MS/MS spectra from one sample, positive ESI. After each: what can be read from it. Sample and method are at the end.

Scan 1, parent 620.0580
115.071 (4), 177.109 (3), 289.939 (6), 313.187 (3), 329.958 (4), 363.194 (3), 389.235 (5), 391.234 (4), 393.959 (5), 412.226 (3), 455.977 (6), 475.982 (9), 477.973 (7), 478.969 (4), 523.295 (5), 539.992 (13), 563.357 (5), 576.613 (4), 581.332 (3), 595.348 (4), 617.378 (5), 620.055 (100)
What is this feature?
Likely inorganic or metal-containing ion. A better scan would help confirm this. (p = 0.78). Eluted at 9.2 min.

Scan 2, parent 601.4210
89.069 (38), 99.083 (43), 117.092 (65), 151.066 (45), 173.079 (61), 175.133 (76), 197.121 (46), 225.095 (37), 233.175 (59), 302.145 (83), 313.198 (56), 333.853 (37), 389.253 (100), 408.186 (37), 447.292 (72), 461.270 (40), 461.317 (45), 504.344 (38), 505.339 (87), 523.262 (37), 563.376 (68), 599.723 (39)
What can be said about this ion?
Best ion formula, uncertain: C35H57N2O6+. Eluted at 8.4 min.

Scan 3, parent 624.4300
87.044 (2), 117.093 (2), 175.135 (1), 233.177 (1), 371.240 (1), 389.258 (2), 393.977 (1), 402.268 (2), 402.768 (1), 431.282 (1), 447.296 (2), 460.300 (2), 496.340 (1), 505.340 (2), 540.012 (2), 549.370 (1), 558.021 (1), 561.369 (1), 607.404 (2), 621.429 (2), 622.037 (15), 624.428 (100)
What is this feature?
Losses from the precursor: NH3 to 607.404. Small ions: 87.044 C4H7O2+. Eluted at 10.1 min.

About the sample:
Organism: Mus musculus
MS platform: maXis
Treatment stage: Pre-treatment
Time: d1 before treatment
Treatment: pHMO in drinking water
Method: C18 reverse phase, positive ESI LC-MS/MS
Material: feces
